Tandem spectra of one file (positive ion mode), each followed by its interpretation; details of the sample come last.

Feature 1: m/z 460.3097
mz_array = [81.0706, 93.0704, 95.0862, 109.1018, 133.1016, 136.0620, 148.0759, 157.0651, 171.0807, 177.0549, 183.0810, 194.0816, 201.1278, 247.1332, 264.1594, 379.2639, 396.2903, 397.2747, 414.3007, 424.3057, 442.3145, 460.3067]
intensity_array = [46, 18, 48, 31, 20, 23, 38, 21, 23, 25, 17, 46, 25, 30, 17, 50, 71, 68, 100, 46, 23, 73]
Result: Low-mass fragments fit 109.1018 C8H13+, 95.0862 C7H11+, 81.0706 C6H9+. Retention time: 475 s.

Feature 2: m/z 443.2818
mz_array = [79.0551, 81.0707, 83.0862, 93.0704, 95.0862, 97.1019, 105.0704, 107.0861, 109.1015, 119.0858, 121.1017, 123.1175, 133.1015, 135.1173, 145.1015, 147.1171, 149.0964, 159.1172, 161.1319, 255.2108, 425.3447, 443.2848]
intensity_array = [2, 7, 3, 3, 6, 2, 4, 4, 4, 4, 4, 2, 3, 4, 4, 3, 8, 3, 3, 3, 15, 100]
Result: Low-mass fragments fit 149.0964 C10H13O+, 95.0862 C7H11+, 81.0707 C6H9+. Retention time: 481 s.

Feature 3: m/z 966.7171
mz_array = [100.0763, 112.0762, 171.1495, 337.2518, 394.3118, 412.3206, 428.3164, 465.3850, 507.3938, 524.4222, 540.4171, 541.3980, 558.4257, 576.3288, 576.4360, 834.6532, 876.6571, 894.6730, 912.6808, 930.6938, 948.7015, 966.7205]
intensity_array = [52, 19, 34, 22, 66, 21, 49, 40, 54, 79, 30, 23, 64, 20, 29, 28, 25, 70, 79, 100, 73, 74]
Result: Low-mass fragments fit 112.0762 C6H10NO+, 100.0763 C5H10NO+. Retention time: 486 s.

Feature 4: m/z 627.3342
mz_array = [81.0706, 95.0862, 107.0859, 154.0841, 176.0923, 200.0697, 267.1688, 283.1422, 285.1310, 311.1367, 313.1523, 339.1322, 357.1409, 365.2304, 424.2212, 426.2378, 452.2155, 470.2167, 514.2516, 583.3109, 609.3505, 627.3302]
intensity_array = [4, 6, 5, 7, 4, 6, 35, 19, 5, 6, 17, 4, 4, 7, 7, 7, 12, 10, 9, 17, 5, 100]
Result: Low-mass fragments fit 107.0859 C8H11+, 95.0862 C7H11+, 81.0706 C6H9+. Retention time: 489 s.

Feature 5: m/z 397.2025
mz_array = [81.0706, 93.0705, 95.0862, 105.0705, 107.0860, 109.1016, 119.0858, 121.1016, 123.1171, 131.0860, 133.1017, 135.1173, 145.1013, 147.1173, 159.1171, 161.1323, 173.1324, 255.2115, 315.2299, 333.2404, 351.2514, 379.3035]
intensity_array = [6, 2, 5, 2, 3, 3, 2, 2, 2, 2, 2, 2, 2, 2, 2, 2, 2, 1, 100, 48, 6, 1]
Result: Low-mass fragments fit 95.0862 C7H11+, 81.0706 C6H9+. Retention time: 489 s.

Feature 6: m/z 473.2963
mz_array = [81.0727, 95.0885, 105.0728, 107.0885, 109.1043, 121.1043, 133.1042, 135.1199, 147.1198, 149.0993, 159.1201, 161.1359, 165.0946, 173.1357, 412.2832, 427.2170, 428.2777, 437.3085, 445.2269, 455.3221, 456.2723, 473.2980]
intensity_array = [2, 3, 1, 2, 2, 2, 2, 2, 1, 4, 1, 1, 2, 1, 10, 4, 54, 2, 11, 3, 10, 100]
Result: Ion formula probably C25H42N2NaO5+. Another ion of the same compound would help confirm this. Retention time: 492 s.

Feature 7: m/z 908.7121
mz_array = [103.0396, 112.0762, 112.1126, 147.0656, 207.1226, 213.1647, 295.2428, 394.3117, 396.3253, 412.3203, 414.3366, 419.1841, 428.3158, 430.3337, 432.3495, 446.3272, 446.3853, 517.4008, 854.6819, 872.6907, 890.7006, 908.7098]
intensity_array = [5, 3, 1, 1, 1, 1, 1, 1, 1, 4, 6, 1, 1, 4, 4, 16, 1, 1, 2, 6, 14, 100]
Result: Precursor loses H2O to 890.7006, 2 H2O to 872.6907, 3 H2O to 854.6819. Assigned ions: 890.7006 C53H97NO7P+, 446.3272 C27H44NO4+, 414.3366 C27H44NO2+. Ion formula probably C53H99NO8P+. Retention time: 492 s.
Chance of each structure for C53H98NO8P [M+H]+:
CCCCCC=CCC=CCC=CCC=CCCCCCCCC(=O)OCC(O)COP(=O)(O)OCCNC(=O)CCCCCCCCCCCCCCCCCCCCCCC 0.14
CCCCCC=CCC=CCC=CCC=CCCCCCC(=O)OCC(O)COP(=O)(O)OCCNC(=O)CCCCCCCCCCCCCCCCCCCCCCCCC 0.08
not listed 0.78

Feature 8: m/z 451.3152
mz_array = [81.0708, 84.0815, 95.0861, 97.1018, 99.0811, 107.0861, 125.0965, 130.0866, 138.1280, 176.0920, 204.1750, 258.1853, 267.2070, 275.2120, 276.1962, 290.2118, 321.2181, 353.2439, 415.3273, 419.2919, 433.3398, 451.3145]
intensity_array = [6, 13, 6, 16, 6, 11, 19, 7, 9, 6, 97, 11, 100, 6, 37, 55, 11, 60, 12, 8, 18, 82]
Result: Low-mass fragments fit 125.0965 C8H13O+, 97.1018 C7H13+, 84.0815 C5H10N+. Candidate ion formulas, none certain: C25H43N2O5+, score 0.10. Retention time: 494 s.

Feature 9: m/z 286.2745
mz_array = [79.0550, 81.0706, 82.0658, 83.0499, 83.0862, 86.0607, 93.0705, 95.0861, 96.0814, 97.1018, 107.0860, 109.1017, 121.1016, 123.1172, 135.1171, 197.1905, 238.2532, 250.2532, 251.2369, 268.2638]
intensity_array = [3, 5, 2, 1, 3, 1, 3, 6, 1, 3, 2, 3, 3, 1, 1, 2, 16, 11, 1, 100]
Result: Precursor loses H2O to 268.2638, 2 H2O to 250.2532. Fragments: 268.2638 C17H34NO+, 250.2532 C17H32N+, 238.2532 C16H32N+, 95.0861 C7H11+. Likely formula C17H35NO2 ([M+H]+, ion C17H36NO2+). Class: Organooxygen compounds. Retention time: 498 s.

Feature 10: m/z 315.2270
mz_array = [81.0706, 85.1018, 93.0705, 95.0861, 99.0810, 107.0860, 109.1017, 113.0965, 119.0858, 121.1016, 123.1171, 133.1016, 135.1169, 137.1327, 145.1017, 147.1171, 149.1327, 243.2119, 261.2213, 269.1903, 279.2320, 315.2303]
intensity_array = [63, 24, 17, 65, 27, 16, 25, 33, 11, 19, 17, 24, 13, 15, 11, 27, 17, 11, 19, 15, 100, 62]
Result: Fragment formulas: 279.2320 C18H31O2+, 95.0861 C7H11+, 81.0706 C6H9+. Ion formula probably C19H32NaO2+. Retention time: 499 s.

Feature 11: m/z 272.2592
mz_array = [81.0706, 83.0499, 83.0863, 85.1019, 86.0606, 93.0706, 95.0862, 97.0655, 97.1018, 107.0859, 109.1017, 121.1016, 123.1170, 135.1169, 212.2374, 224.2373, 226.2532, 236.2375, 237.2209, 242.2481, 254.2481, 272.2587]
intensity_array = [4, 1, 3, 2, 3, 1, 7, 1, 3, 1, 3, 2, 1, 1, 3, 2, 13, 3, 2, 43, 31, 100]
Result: Precursor loses H2O to 254.2481, CH2O to 242.2481, CH2O2 to 226.2532. Main product ions: 254.2481 C16H32NO+, 242.2481 C15H32NO+. Tentatively 3-dehydrohexadecasphinganine, CCCCCCCCCCCCCC(=O)C(N)CO or a related isomer (C16H33NO2, [M+H]+). Retention time: 500 s.
Chance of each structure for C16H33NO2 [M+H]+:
3-dehydrohexadecasphinganine, CCCCCCCCCCCCCC(=O)C(N)CO 0.56
not listed 0.44

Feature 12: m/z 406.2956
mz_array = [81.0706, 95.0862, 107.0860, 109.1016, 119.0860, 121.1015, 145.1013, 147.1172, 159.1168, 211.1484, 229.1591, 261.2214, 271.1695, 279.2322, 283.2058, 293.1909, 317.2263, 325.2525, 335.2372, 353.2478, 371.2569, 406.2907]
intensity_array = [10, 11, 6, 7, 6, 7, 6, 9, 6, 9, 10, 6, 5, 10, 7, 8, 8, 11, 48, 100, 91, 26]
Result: Assigned ions: 353.2478 C24H33O2+, 335.2372 C24H31O+, 325.2525 C23H33O+, 95.0862 C7H11+. Tentatively 3,12-Diketocholanic acid, CC(CCC(=O)O)C1CCC2C3CCC4CC(=O)CCC4(C)C3CC(=O)C12C or a related isomer (C24H36O4, [M+NH4]+). Class: Steroids and steroid derivatives. Retention time: 502 s.
Chance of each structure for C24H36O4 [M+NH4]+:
3,12-Diketocholanic acid, CC(CCC(=O)O)C1CCC2C3CCC4CC(=O)CCC4(C)C3CC(=O)C12C 0.42
3,7-Diketocholanic acid, CC(CCC(=O)O)C1CCC2C3C(=O)CC4CC(=O)CCC4(C)C3CCC12C 0.11
3,6-Diketocholanic acid, CC(CCC(=O)O)C1CCC2C3CC(=O)C4CC(=O)CCC4(C)C3CCC12C 0.05
3beta-Hydroxy-19-oxochol-5-en-24-oic Acid, CC(CCC(=O)O)C1CCC2C3CC=C4CC(O)CCC4(C=O)C3CCC12C 0.05
7,12-Dioxo-5beta-cholan-24-oic acid, CC(CCC(=O)O)C1CCC2C3C(=O)CC4CCCCC4(C)C3CC(=O)C12C 0.04
not listed 0.33

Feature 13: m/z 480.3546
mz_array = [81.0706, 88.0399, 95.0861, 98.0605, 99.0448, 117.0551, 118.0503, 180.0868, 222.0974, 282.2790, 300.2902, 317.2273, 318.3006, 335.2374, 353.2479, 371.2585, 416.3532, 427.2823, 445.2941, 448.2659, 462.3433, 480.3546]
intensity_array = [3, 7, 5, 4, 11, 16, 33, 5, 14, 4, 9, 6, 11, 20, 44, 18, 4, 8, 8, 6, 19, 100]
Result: Precursor loses H2O to 462.3433, C6H10O5 to 318.3006, C6H12O6 to 300.2902. Peaks explained: 462.3433 C24H48NO7+, 318.3006 C18H40NO3+, 222.0974 C8H16NO6+, 118.0503 C4H8NO3+, 117.0551 C5H9O3+, 99.0448 C5H7O2+. Likely formula C24H49NO8 ([M+H]+, ion C24H50NO8+). Retention time: 503 s.

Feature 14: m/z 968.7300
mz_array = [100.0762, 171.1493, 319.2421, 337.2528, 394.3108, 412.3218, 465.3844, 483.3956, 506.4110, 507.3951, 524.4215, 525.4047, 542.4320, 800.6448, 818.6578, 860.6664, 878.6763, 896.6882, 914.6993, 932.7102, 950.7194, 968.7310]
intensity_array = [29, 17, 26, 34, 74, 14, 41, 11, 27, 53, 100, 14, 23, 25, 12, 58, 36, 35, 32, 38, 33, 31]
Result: Precursor loses H2O to 950.7194, 2 H2O to 932.7102, 3 H2O to 914.6993. Low-mass fragments fit 100.0762 C5H10NO+. Retention time: 507 s.

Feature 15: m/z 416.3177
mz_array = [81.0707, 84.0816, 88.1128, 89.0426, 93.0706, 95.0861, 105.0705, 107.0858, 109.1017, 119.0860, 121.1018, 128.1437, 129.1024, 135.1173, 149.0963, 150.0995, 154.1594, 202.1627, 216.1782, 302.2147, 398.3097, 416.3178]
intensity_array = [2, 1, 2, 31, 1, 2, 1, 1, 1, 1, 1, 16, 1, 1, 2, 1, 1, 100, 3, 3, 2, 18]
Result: Candidate ion formulas, none certain: C23H46NO3S+, score 0.62. If right, neutral C23H45NO3S, [M+H]+. Under C23H46NO3S+: main product ions: 202.1627 C11H24NS+, 89.0426 C4H9S+. Retention time: 513 s.

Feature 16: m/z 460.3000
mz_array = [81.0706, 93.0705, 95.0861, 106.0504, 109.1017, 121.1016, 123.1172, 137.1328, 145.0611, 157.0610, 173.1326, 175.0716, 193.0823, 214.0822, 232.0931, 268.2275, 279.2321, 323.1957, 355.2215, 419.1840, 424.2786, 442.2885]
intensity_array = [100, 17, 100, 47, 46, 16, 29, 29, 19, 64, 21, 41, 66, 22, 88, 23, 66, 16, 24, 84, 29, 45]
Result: Precursor loses H2O to 442.2885, 2 H2O to 424.2786. Low-mass fragments fit 157.0610 C6H9N2O3+, 95.0861 C7H11+, 81.0706 C6H9+. Retention time: 514 s.

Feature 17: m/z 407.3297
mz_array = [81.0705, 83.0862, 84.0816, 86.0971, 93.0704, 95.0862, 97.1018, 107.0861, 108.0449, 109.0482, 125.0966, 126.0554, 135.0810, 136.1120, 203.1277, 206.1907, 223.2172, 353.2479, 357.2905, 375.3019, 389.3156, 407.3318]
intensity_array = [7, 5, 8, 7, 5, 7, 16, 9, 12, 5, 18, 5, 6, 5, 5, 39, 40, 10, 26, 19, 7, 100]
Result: Low-mass fragments fit 125.0966 C8H13O+, 108.0449 C6H6NO+, 97.1018 C7H13+. Retention time: 514 s.

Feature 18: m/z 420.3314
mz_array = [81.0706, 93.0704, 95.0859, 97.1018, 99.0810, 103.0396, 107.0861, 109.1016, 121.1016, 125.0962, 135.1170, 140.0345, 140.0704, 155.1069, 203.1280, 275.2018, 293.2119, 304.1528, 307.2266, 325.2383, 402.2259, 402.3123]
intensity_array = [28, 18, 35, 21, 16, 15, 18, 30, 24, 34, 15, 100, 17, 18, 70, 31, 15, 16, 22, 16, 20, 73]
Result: Low-mass fragments fit 140.0345 C6H6NO3+, 109.1016 C8H13+, 95.0859 C7H11+. Retention time: 516 s.

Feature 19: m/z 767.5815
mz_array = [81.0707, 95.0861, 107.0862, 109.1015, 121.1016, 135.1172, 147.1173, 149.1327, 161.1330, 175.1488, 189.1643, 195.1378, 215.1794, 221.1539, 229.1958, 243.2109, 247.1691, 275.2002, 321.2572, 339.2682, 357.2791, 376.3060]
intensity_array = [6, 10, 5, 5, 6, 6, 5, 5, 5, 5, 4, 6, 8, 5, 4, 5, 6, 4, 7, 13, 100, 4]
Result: Main product ions: 357.2791 C24H37O2+, 339.2682 C24H35O+, 321.2572 C24H33+, 215.1794 C16H23+, 95.0861 C7H11+, 81.0707 C6H9+. Tentatively CC(CCC(=O)OC1CCC2(C)C(CCC3C2CC(O)C2(C)C(C(C)CCC(=O)O)CCC32)C1)C1CCC2C3CCC4CC(O)CCC4(C)C3CC(O)C12C or a related isomer (C48H78O7, [M+H]+). Class: Steroids and steroid derivatives. Retention time: 521 s.

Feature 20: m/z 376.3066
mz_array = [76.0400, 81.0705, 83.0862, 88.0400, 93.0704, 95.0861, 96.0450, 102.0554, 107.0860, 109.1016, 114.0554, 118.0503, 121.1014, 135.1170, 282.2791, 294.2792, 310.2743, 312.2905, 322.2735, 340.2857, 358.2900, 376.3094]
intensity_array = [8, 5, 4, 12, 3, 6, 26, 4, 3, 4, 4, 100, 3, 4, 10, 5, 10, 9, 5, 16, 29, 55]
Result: Precursor loses 2 H2O to 340.2857. Candidate ion formulas, none certain: C20H42NO5+, score 0.89. Under C20H42NO5+: main product ions: 340.2857 C20H38NO3+, 310.2743 C19H36NO2+, 282.2791 C18H36NO+, 118.0503 C4H8NO3+, 96.0450 C5H6NO+, 88.0400 C3H6NO2+. Retention time: 521 s.

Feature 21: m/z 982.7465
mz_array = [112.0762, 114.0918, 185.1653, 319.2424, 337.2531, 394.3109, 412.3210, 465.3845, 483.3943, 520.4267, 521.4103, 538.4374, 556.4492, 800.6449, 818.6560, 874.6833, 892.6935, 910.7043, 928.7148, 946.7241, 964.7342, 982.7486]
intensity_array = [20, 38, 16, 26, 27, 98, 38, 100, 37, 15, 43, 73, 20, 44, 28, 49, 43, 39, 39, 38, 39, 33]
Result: Precursor loses H2O to 964.7342, 2 H2O to 946.7241, 3 H2O to 928.7148. Low-mass fragments fit 114.0918 C6H12NO+, 112.0762 C6H10NO+. Retention time: 522 s.

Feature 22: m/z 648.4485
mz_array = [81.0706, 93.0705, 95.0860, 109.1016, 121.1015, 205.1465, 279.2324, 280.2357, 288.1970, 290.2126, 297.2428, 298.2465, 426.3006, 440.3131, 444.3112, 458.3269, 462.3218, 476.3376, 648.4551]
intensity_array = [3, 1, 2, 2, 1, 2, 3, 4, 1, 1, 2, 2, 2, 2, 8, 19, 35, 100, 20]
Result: Candidate ion formulas, none certain: C37H62NO8+, score 0.80. Under C37H62NO8+: peaks explained: 476.3376 C28H46NO5+, 462.3218 C27H44NO5+, 458.3269 C28H44NO4+. Retention time: 526 s.

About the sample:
Organism or sample type: Mus musculus
Instrument: Q Exactive
Preparation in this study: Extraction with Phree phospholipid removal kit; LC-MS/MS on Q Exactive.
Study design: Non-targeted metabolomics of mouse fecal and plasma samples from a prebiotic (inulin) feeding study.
Material: feces
Treatment: inulin prebiotic
Extract: Phree phospholipid removal kit
Data set: Plasma and Fecal Samples
